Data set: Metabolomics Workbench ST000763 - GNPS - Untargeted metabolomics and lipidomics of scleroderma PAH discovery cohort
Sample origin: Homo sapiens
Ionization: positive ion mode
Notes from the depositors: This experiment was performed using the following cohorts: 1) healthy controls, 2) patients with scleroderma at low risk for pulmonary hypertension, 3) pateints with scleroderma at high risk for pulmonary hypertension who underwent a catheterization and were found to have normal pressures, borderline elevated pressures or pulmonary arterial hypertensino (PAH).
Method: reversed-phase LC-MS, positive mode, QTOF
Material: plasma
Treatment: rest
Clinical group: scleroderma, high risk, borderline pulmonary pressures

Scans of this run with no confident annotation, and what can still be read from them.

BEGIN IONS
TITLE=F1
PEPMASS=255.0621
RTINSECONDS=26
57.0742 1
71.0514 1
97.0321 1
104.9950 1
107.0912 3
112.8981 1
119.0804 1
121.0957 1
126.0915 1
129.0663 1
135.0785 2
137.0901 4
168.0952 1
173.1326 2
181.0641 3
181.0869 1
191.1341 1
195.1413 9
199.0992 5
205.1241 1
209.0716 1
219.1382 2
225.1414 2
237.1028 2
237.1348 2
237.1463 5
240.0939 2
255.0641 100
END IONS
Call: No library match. Formula: undetermined.

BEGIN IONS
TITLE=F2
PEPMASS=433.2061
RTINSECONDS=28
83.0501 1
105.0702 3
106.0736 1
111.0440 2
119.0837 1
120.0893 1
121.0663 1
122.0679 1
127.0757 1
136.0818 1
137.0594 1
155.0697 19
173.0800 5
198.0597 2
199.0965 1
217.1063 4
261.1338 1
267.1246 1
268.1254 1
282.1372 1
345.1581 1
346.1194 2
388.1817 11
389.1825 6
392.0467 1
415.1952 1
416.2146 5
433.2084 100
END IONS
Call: Tentative composition C20H33O10+. Another ion of the same compound would help confirm this. Confidence 0.69.
Assigned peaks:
  105.0702 C8H9+
  111.0440 C6H7O2+
  127.0757 C7H11O2+
  155.0697 C8H11O3+
  173.0800 C8H13O4+
  217.1063 C10H17O5+
  261.1338 C12H21O6+
  389.1825 C18H29O9+ (loss of C2H4O)
  433.2084 C20H33O10+ (precursor)

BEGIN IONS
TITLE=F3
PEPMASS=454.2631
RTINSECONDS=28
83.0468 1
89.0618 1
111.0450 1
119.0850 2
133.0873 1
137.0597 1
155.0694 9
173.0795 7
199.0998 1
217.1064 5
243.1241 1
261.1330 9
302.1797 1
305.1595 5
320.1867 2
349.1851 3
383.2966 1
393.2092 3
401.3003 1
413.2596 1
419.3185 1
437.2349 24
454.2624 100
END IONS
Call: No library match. Formula: undetermined. Neutral losses: NH3 to 437.2349. Fragments with one fitting formula: 119.0850 C9H11+.

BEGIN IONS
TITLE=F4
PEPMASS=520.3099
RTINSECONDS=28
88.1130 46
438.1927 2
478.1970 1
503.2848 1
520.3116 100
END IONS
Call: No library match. Ranked ion formulas (unconfirmed): C29H46NO5S+ (67% of fragment height); C32H43ClN3O+ (67% of fragment height). Fragments with one fitting formula: 88.1130 C5H14N+.

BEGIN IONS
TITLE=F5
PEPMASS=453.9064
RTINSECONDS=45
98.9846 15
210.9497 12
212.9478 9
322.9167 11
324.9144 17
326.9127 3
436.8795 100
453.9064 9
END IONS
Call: Likely inorganic or metal-containing ion. Confidence 0.80.

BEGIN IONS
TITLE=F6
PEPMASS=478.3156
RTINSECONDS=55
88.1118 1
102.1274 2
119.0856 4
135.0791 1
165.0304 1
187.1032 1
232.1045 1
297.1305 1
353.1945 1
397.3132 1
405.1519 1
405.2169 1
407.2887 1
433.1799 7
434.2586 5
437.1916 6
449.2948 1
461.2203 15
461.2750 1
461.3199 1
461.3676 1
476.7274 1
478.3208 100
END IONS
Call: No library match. Formula: undetermined. Fragments with one fitting formula: 119.0856 C9H11+, 102.1274 C6H16N+, 88.1118 C5H14N+.

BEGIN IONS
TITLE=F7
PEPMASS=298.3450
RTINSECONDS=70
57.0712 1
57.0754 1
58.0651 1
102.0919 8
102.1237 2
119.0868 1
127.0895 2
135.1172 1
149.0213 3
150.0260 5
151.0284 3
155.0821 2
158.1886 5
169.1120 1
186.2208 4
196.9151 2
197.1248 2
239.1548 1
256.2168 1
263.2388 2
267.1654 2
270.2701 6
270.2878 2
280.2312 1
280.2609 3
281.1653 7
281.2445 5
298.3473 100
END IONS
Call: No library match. Formula: undetermined. Fragments with one fitting formula: 58.0651 C3H8N+.

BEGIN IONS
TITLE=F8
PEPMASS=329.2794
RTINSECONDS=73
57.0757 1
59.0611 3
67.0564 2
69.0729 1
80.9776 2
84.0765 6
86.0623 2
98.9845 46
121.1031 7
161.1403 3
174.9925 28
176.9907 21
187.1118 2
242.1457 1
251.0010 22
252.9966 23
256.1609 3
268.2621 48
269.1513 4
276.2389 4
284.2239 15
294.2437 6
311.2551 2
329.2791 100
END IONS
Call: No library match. Formula: undetermined. Fragments with one fitting formula: 59.0611 C2H7N2+.

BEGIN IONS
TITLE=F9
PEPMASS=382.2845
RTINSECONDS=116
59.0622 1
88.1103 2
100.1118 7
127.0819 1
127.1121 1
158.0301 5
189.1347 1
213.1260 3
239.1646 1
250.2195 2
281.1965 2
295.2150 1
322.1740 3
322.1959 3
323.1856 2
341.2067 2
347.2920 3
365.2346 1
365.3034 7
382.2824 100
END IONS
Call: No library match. Formula: undetermined. Fragments with one fitting formula: 127.1121 C8H15O+, 100.1118 C6H14N+.

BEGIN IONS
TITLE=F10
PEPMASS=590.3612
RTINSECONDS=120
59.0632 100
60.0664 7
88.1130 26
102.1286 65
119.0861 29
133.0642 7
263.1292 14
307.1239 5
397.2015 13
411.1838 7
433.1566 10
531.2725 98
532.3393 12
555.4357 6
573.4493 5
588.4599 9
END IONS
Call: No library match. Formula: undetermined. Fragments with one fitting formula: 119.0861 C9H11+, 102.1286 C6H16N+, 88.1130 C5H14N+.

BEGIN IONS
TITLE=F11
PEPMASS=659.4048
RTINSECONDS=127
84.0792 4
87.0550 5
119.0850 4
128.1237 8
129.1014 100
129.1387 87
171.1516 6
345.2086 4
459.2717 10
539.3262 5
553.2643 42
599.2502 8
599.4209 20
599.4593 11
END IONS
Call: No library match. Formula: undetermined. Fragments with one fitting formula: 129.1387 C7H17N2+, 87.0550 C3H7N2O+.

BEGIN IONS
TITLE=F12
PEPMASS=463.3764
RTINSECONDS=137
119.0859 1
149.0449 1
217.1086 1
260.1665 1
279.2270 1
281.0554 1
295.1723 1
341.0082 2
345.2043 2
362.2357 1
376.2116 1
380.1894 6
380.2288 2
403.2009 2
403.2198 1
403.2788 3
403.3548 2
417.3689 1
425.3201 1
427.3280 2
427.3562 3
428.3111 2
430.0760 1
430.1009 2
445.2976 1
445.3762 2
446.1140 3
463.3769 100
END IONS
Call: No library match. Formula: undetermined. Neutral losses: 2 H2O to 427.3562, C2H4O2 to 403.3548. Fragments with one fitting formula: 119.0859 C9H11+.

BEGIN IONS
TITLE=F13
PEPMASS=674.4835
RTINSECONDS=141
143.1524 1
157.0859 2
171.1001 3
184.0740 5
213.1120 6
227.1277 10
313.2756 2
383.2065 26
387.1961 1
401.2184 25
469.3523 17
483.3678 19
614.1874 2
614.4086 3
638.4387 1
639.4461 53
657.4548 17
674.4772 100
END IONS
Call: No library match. Formula: undetermined. Neutral losses: NH3 to 657.4548, H2O + NH3 to 639.4461.

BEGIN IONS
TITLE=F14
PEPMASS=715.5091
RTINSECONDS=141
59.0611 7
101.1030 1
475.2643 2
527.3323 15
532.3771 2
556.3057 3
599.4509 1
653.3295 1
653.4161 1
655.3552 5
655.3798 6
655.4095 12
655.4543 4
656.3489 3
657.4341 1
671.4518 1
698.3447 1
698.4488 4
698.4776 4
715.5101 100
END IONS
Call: Tentative composition C38H71N2O10+. Another ion of the same compound would help confirm this.

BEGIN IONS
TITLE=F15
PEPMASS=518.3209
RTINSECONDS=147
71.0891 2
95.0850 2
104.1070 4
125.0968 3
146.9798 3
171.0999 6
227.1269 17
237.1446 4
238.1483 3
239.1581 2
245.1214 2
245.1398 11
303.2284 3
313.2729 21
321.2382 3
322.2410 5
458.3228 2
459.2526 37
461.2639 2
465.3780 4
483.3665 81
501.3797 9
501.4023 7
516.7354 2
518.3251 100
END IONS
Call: Ion formula C24H50NNaO7P+; adduct and structure open.
